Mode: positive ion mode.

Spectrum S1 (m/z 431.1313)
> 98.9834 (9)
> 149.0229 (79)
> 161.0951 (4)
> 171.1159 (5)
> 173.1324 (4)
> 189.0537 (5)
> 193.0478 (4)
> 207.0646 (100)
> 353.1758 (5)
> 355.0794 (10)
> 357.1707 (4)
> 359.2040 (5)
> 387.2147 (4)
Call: Likely formula C22H22O9 ([M+H]+, ion C22H23O9+). (p = 0.83). tR 792 s.
Peak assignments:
  355.0794: C19H15O7+ (loss of C3H8O2)
  207.0646: C11H11O4+
  189.0537: C11H9O3+
  173.1324: C13H17+
  171.1159: C13H15+
  161.0951: C11H13O+
  149.0229: C8H5O3+

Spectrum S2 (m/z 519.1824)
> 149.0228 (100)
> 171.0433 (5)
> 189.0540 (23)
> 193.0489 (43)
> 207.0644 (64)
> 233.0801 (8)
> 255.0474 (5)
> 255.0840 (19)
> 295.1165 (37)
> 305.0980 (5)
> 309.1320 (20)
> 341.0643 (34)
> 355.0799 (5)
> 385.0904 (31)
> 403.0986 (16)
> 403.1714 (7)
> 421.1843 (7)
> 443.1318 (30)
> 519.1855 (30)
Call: Tentative composition C26H31O11+. (p = 0.57). tR 793 s.
Peak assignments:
  519.1855: precursor
  443.1318: C23H23O9+ (loss of C3H8O2)
  421.1843: C22H29O8+ (loss of C4H2O3)
  385.0904: C20H17O8+
  355.0799: C19H15O7+
  341.0643: C18H13O7+
  309.1320: C16H21O6+
  295.1165: C15H19O6+
  233.0801: C13H13O4+
  207.0644: C11H11O4+
  193.0489: C10H9O4+
  189.0540: C11H9O3+
  171.0433: C11H7O2+
  149.0228: C8H5O3+

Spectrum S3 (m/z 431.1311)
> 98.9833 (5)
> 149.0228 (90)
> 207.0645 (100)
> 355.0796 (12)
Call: Likely formula C22H22O9 ([M+H]+, ion C22H23O9+). (p = 0.84). tR 794 s.
Peak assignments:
  355.0796: C19H15O7+ (loss of C3H8O2)
  207.0645: C11H11O4+
  149.0228: C8H5O3+

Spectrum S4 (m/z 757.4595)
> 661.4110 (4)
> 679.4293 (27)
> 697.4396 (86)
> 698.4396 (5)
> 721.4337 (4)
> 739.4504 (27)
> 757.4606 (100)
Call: Likely formula C42H64N2O10 ([M+H]+, ion C42H65N2O10+). (p = 0.73). tR 800 s.
Chance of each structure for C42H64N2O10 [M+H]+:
  CNCCNCC1(O)C2OC(=O)C=C2C2C(CC3(O)C2(C)CCC2C3(O)CC3CC(C(C)C4CCCC4)CCC4C(O)CCC2(C=O)C34OC(C)=O)C1O (in silico), p=0.05
  CNCCNCC1(O)C2OC(=O)C=C2C2C(CC3(OC(C)=O)C2(C)CCC2C3(O)CC3CC(C(C)C4CCCC4)CCC4C(O)CCC2(C=O)C34O)C1O (in silico), p=0.03
  CNCCNCC1(O)C2OC(=O)C=C2C2C(CC3(O)C2(C)CCC2C3(O)CC3CC(C(C)C4CCCC4)CCC4C(OC(C)=O)CCC2(C=O)C34O)C1O (in silico), p=0.03
  not listed, p=0.89
Peak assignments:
  757.4606: precursor
  739.4504: C42H63N2O9+ (loss of H2O)
  697.4396: C40H61N2O8+ (loss of C2H4O2)
  679.4293: C40H59N2O7+ (loss of C2H6O3)

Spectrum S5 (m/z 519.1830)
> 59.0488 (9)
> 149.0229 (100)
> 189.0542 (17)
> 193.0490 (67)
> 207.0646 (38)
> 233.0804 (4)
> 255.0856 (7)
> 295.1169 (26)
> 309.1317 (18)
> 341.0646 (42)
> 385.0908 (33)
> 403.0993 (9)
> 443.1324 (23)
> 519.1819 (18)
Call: Tentative composition C26H31O11+. (p = 0.57). tR 803 s.
Peak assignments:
  519.1819: precursor
  443.1324: C23H23O9+ (loss of C3H8O2)
  385.0908: C20H17O8+
  341.0646: C18H13O7+
  309.1317: C16H21O6+
  295.1169: C15H19O6+
  255.0856: C12H15O6+
  233.0804: C13H13O4+
  207.0646: C11H11O4+
  193.0490: C10H9O4+
  189.0542: C11H9O3+
  149.0229: C8H5O3+
  59.0488: C3H7O+

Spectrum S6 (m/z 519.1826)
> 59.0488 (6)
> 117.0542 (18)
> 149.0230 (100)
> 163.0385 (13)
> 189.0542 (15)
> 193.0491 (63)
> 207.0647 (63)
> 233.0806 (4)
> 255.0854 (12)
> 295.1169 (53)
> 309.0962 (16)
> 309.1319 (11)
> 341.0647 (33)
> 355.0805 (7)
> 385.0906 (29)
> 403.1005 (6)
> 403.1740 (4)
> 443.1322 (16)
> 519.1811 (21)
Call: Tentative composition C26H31O11+. (p = 0.57). tR 805 s.
Peak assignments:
  519.1811: precursor
  443.1322: C23H23O9+ (loss of C3H8O2)
  403.1740: C22H27O7+
  403.1005: C20H19O9+
  385.0906: C20H17O8+
  355.0805: C19H15O7+
  341.0647: C18H13O7+
  309.1319: C16H21O6+
  309.0962: C15H17O7+
  295.1169: C15H19O6+
  255.0854: C12H15O6+
  233.0806: C13H13O4+
  207.0647: C11H11O4+
  193.0491: C10H9O4+
  189.0542: C11H9O3+
  163.0385: C9H7O3+
  149.0230: C8H5O3+
  117.0542: C5H9O3+
  59.0488: C3H7O+

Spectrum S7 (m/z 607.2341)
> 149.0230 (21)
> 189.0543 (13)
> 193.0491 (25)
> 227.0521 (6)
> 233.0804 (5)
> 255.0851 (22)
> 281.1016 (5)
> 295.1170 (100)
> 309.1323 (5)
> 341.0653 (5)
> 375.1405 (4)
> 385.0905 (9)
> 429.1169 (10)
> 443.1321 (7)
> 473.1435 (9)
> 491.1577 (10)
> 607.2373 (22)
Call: Tentative composition C28H40NaO13+. This scan alone may not settle the call. (p = 0.70). tR 805 s.
Peak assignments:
  607.2373: precursor
  375.1405: C18H24NaO7+
  309.1323: C16H21O6+
  295.1170: C15H19O6+
  281.1016: C14H17O6+
  255.0851: C12H15O6+
  233.0804: C13H13O4+
  227.0521: C8H12NaO6+
  193.0491: C10H9O4+
  189.0543: C11H9O3+
  149.0230: C8H5O3+

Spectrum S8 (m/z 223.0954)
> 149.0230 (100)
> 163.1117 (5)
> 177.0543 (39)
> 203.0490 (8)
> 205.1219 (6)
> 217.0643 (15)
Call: [M+H]+ of C12H14O4; best candidate, uncertain: Diethyl phthalate, CCOC(=O)c1ccccc1C(=O)OCC. (p = 0.63). tR 808 s.
Chance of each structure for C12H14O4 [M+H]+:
  Diethyl phthalate, CCOC(=O)c1ccccc1C(=O)OCC, p=0.63
  not listed, p=0.37
Peak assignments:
  177.0543: C10H9O3+ (loss of C2H6O)
  149.0230: C8H5O3+ (loss of C4H10O)

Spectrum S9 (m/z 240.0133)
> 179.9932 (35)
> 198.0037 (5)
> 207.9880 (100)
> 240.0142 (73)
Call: [M+H]+ of C10H9NO2S2, probably methyl 2-(1,3-benzothiazol-2-ylsulfanyl)acetate, COC(=O)CSc1nc2ccccc2s1. (p = 0.80). tR 812 s.
Chance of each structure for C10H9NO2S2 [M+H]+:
  methyl 2-(1,3-benzothiazol-2-ylsulfanyl)acetate, COC(=O)CSc1nc2ccccc2s1, p=0.80
  not listed, p=0.20
Peak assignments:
  240.0142: precursor
  207.9880: C9H6NOS2+ (loss of CH4O)
  198.0037: C8H8NOS2+ (loss of C2H2O)
  179.9932: C8H6NS2+ (*CSc1nc2ccccc2s1)

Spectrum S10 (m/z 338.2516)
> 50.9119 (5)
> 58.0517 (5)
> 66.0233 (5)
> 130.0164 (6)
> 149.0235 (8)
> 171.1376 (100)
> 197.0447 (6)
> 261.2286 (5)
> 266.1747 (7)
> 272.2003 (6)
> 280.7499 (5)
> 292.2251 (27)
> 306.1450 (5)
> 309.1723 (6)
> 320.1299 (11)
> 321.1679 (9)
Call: Likely formula C16H32O6 ([M+NH4]+, ion C16H36NO6+). Likely class: Fatty Acyls. This scan alone may not settle the call. (p = 0.92). tR 817 s.
Chance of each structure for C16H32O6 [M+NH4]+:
  2-[2-[2-(2-hydroxyethoxy)ethoxy]ethoxy]ethyl octanoate, CCCCCCCC(=O)OCCOCCOCCOCCO, p=0.14
  not listed, p=0.86
Peak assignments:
  171.1376: C10H19O2+

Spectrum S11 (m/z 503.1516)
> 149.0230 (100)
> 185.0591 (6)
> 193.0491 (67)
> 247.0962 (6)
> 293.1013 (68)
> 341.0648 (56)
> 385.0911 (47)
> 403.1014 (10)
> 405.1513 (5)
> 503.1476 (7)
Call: Likely formula C25H26O11 ([M+H]+, ion C25H27O11+). (p = 0.85). tR 824 s.
Peak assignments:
  503.1476: precursor
  403.1014: C20H19O9+
  385.0911: C20H17O8+
  341.0648: C18H13O7+
  293.1013: C15H17O6+
  247.0962: C14H15O4+
  193.0491: C10H9O4+
  185.0591: C12H9O2+
  149.0230: C8H5O3+

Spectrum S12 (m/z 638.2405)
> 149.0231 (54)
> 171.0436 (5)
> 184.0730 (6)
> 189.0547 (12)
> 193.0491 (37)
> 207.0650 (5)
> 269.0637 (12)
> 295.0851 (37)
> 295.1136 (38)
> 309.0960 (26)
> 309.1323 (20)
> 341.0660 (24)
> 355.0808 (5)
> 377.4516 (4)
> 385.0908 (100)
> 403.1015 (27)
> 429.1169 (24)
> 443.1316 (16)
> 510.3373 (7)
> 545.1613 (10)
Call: Likely formula C30H36O14 ([M+NH4]+, ion C30H40NO14+). (p = 0.82). tR 824 s.
Peak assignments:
  443.1316: C23H23O9+
  429.1169: C22H21O9+
  403.1015: C20H19O9+
  385.0908: C20H17O8+
  355.0808: C19H15O7+
  309.1323: C16H21O6+
  309.0960: C15H17O7+
  207.0650: C11H11O4+
  193.0491: C10H9O4+
  189.0547: C11H9O3+
  171.0436: C11H7O2+
  149.0231: C8H5O3+

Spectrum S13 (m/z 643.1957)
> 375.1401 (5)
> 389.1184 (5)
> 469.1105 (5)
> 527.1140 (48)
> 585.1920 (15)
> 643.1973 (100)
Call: Likely formula C30H36O14 ([M+Na]+, ion C30H36NaO14+). (p = 0.90). tR 825 s.
Peak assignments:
  643.1973: precursor
  585.1920: C28H34NaO12+ (loss of C2H2O2)
  527.1140: C24H24NaO12+
  389.1184: C18H22NaO8+
  375.1401: C18H24NaO7+

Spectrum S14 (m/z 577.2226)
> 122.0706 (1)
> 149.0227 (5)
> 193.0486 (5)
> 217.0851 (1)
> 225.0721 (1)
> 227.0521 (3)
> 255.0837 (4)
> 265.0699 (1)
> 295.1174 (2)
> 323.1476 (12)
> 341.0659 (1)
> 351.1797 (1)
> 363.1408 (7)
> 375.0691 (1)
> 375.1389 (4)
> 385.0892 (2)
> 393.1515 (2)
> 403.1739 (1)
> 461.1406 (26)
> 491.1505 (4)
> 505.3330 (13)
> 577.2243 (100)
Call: Likely formula C27H38O12 ([M+Na]+, ion C27H38NaO12+). (p = 0.88). tR 831 s.
Peak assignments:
  577.2243: precursor
  491.1505: C22H28NaO11+ (loss of C5H10O)
  461.1406: C21H26NaO10+
  403.1739: C22H27O7+
  393.1515: C18H26NaO8+
  385.0892: C18H18NaO8+
  363.1408: C17H24NaO7+
  351.1797: C19H27O6+
  323.1476: C17H23O6+
  295.1174: C15H19O6+
  265.0699: C13H13O6+
  255.0837: C10H16NaO6+
  227.0521: C8H12NaO6+
  225.0721: C9H14NaO5+
  217.0851: C13H13O3+
  193.0486: C10H9O4+
  149.0227: C8H5O3+

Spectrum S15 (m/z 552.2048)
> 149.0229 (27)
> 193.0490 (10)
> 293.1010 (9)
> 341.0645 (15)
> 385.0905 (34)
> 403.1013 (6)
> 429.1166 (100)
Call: Likely formula C26H30O12 ([M+NH4]+, ion C26H34NO12+). Much of the strong signal is not assigned to this ion. tR 832 s.

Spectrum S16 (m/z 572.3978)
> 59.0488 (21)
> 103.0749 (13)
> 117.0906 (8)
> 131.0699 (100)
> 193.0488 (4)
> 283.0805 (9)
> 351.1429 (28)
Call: Tentative composition C27H58NO11+. (p = 0.51). tR 850 s.
Peak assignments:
  193.0488: C10H9O4+
  131.0699: C6H11O3+
  117.0906: C6H13O2+
  103.0749: C5H11O2+
  59.0488: C3H7O+

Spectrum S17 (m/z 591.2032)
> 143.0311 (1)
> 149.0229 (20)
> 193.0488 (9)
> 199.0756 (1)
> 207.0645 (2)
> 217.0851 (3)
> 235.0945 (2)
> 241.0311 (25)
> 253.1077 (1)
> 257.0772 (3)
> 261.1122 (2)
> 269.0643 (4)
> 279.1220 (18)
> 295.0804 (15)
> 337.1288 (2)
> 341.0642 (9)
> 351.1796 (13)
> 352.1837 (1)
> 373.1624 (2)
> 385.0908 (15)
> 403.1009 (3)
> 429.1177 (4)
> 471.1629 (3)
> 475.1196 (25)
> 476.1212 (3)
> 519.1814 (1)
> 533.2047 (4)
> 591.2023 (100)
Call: Tentative composition C29H35O13+. Another ion of the same compound would help confirm this. (p = 0.82). tR 852 s.
Peak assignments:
  591.2023: precursor
  471.1629: C25H27O9+
  429.1177: C22H21O9+
  403.1009: C20H19O9+
  385.0908: C20H17O8+
  373.1624: C21H25O6+
  351.1796: C19H27O6+
  341.0642: C18H13O7+
  295.0804: C14H15O7+
  279.1220: C15H19O5+
  269.0643: C12H13O7+
  261.1122: C15H17O4+
  217.0851: C13H13O3+
  207.0645: C11H11O4+
  199.0756: C13H11O2+
  193.0488: C10H9O4+
  149.0229: C8H5O3+

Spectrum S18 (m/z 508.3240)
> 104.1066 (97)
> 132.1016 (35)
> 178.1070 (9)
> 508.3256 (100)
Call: [M+H]+ of C28H45NO7; a weak lead is CCC=CCC=CCC=CCC=CCC=CCC(=O)OCC(O)COC(OCC[N+](C)(C)C)C(=O)[O-] or something close to it. (p = 0.52). tR 858 s.
Chance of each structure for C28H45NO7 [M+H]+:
  CCC=CCC=CCC=CCC=CCC=CCC(=O)OCC(O)COC(OCC[N+](C)(C)C)C(=O)[O-], p=0.41
  not listed, p=0.59
Peak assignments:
  508.3256: precursor
  178.1070: C7H16NO4+
  132.1016: C6H14NO2+
  104.1066: C5H14NO+

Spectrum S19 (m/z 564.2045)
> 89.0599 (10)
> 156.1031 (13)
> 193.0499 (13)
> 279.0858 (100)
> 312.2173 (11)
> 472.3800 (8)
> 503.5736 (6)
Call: Likely formula C27H30O12 ([M+NH4]+, ion C27H34NO12+). This scan alone may not settle the call. (p = 0.89). tR 860 s.
Peak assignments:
  279.0858: C14H15O6+
  193.0499: C10H9O4+
  89.0599: C4H9O2+

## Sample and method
Source given for the study: environmental samples
Instrument: LTQ Orbitrap Elite
Material: bulk seawater dissolved organic matter
Extract: solid phase extraction, PPL 200 mg
Study: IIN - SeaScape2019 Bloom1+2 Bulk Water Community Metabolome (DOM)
